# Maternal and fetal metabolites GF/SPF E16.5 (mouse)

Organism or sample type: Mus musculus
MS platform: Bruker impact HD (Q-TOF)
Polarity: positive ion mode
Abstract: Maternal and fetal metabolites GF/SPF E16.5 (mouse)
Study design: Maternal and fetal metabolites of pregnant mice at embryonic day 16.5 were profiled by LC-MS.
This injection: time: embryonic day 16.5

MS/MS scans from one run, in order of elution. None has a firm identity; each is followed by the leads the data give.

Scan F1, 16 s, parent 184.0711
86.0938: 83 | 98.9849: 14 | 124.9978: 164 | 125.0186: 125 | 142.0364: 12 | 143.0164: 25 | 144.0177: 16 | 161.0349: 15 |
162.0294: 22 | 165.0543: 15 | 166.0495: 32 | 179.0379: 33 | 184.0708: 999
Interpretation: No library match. No formula scored well. Mass differences fit C3H9N to 124.9978, H3PO4 to 86.0938.

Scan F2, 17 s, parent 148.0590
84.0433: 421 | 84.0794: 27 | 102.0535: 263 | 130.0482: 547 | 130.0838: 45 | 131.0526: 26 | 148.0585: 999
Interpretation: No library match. No formula scored well. Mass differences fit H2O to 130.0482, CH2O2 to 102.0535, CH2O2 + H2O to 84.0433.

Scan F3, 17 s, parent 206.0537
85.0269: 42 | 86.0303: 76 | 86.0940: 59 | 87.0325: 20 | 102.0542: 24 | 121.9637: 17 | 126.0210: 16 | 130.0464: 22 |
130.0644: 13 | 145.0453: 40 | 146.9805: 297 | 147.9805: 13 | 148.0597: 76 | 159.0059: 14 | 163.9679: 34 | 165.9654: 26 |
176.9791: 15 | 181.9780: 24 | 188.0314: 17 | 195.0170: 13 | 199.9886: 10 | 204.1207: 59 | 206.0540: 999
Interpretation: Composition C5H14NNaO4P+; not identified further. This scan alone may not settle the call.

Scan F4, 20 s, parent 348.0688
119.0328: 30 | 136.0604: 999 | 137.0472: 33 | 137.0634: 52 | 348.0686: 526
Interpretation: Likely adenosine 5'-monophosphate, Nc1ncnc2c1ncn2C1OC(COP(=O)(O)O)C(O)C1O (C10H14N5O7P, [M+H]+). (p = 0.79).
Ranked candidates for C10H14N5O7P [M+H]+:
- adenosine 5'-monophosphate, Nc1ncnc2c1ncn2C1OC(COP(=O)(O)O)C(O)C1O 79%
- 2'-Adenylic acid, Nc1ncnc2c1ncn2C1OC(CO)C(O)C1OP(=O)(O)O 5%
- 3'-AMP, Nc1ncnc2c1ncn2C1OC(CO)C(OP(=O)(O)O)C1O 4%
- 7-(5-O-phosphono-ribofuranosyl)-7H-purin-2-amine, N=c1nc2ncn(C3OC(COP(=O)(O)O)C(O)C3O)c2c[nH]1 3%
- other 9%

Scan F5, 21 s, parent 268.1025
136.0601: 999 C4H10NO4+ | 137.0450: 180 C5H5N4O+ | 137.0623: 72 | 197.9568: 32 | 215.9641: 51 | 268.1029: 697 C10H14N5O4+ precursor
Interpretation: C10H14N5O4+; most likely C10H13N5O4 as [M+H]+. No structure assigned. This scan alone may not settle the call. (p = 0.78).
Ranked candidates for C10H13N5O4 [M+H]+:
- Adenosine, Nc1ncnc2c1ncn2C1OC(CO)C(O)C1O 7%
- 2-(hydroxymethyl)-5-(2-imino-1H-purin-9-yl)oxolane-3,4-diol, N=c1nc2c(c[nH]1)ncn2C1OC(CO)C(O)C1O 4%
- Nc1nncc2c1ncn2C1OC(CO)C(O)C1O 3%
- other 86%

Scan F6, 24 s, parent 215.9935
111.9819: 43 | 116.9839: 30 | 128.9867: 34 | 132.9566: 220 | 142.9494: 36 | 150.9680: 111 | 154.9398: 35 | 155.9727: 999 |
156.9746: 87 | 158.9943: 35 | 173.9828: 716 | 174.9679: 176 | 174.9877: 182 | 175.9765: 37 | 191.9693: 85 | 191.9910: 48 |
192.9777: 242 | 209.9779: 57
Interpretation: Reads as inorganic or metal-containing ion. (p = 0.80)

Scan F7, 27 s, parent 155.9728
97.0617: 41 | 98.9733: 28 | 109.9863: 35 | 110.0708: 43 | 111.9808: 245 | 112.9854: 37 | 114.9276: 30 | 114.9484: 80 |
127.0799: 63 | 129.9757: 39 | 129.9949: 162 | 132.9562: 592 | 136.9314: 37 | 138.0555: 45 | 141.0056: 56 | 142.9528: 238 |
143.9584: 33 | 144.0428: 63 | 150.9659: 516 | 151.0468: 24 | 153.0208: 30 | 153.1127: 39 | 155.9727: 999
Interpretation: Reads as inorganic or metal-containing ion. (p = 0.80)

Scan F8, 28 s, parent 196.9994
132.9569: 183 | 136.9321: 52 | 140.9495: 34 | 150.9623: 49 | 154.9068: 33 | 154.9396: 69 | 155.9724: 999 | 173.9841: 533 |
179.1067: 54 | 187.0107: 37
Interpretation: Reads as inorganic or metal-containing ion. (p = 0.80)

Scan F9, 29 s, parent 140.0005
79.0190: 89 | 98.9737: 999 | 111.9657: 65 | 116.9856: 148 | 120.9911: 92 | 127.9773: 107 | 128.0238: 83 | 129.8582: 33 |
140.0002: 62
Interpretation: Reads as inorganic or metal-containing ion. (p = 0.80)

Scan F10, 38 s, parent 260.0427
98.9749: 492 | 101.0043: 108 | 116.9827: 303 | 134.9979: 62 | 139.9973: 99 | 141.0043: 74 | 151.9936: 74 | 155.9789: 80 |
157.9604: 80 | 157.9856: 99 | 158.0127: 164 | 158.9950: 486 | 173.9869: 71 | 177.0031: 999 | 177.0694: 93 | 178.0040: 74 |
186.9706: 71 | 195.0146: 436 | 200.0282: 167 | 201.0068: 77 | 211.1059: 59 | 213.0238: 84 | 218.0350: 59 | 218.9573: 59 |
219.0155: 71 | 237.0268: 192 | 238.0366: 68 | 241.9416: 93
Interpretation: Likely calcium adduct ion: CaC8H14NO6+. (p = 0.95)

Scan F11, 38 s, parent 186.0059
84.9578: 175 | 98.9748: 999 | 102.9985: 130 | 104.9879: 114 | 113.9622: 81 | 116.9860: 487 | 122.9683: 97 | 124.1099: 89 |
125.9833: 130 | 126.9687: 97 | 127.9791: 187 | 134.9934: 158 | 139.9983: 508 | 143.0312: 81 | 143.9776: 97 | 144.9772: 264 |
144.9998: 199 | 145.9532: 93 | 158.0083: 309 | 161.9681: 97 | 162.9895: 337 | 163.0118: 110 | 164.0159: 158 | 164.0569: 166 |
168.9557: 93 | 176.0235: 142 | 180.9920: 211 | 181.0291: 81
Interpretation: Likely calcium adduct ion: CaC6H7N2ONa+. (p = 0.91)

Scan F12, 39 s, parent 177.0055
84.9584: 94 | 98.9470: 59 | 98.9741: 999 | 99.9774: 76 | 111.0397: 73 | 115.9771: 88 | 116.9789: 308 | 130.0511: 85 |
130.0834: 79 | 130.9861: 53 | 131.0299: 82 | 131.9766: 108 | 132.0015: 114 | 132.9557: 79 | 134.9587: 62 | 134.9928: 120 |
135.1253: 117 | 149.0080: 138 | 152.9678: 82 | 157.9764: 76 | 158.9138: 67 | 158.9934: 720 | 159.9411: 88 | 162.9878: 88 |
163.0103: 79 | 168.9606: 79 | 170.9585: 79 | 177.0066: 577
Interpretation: Reads as inorganic or metal-containing ion. This scan alone may not settle the call. (p = 0.73)

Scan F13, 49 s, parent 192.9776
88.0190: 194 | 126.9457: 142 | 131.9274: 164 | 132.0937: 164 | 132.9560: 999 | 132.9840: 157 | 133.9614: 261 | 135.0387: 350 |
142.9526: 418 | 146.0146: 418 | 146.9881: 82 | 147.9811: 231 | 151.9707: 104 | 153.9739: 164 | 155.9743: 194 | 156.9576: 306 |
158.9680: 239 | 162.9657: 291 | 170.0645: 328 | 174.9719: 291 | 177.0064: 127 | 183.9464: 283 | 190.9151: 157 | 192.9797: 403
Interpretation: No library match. No formula scored well. Mass differences fit CH2O to 162.9657, C2H4O2 to 132.9560.

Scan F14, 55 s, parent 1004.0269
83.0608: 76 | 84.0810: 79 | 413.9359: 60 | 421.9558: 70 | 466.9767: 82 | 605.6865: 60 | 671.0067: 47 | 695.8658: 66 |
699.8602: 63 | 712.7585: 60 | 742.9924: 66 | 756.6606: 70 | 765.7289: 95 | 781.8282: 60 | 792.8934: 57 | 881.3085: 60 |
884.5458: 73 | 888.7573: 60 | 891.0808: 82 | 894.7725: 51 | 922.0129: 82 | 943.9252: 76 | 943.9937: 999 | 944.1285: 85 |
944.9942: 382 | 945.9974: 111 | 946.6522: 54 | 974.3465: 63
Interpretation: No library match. No formula scored well.

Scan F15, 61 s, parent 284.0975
81.0669: 147 | 111.0762: 98 | 121.0894: 86 | 123.1157: 90 | 136.0531: 106 | 152.0553: 999 | 153.0504: 143 C3H9N2O5+ | 155.0768: 94 |
162.9976: 126 | 177.1626: 114 | 186.1487: 90 | 194.9532: 118 | 201.0001: 98 | 202.9126: 106 | 209.9311: 110 | 240.0087: 143 |
241.0174: 94 | 259.8878: 102 | 262.0448: 98 | 275.0247: 126 | 284.1008: 122 C10H14N5O5+ precursor
Interpretation: Ion formula probably C10H14N5O5+. This scan alone may not settle the call. (p = 0.88)

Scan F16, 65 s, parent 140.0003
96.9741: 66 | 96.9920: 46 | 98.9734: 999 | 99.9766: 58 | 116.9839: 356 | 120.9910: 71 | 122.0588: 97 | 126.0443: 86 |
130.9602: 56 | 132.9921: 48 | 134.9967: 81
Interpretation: Reads as inorganic or metal-containing ion. (p = 0.80)

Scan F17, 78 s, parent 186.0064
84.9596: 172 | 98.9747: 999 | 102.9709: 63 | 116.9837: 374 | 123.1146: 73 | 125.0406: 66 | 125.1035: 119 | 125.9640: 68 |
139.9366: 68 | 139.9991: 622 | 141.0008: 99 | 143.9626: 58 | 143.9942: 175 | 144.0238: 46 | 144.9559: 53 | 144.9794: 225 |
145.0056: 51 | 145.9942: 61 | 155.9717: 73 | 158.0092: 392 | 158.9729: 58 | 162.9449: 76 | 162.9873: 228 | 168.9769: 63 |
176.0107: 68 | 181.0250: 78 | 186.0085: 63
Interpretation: Likely calcium adduct ion: CaC6H7N2ONa+. (p = 0.91)

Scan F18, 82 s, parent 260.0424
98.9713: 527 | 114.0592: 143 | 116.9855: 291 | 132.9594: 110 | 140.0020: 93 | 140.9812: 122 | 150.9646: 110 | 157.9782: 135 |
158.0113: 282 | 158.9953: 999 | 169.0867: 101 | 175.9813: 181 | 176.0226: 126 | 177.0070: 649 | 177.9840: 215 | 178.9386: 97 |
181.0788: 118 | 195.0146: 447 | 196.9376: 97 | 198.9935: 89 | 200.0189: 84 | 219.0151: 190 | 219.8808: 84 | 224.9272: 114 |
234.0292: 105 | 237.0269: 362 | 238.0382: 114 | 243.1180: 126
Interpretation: Likely calcium adduct ion: CaC8H14NO6+. (p = 0.95)

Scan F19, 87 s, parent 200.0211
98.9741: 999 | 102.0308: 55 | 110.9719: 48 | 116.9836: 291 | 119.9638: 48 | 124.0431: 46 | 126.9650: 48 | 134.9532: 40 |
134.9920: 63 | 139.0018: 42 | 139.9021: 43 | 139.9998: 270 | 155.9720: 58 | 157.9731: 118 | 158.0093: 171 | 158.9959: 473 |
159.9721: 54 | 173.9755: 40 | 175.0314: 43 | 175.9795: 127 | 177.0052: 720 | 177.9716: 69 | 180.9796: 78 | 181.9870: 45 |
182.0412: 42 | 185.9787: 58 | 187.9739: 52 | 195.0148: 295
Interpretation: Likely calcium adduct ion: CaC6H10NO4+. (p = 0.97)
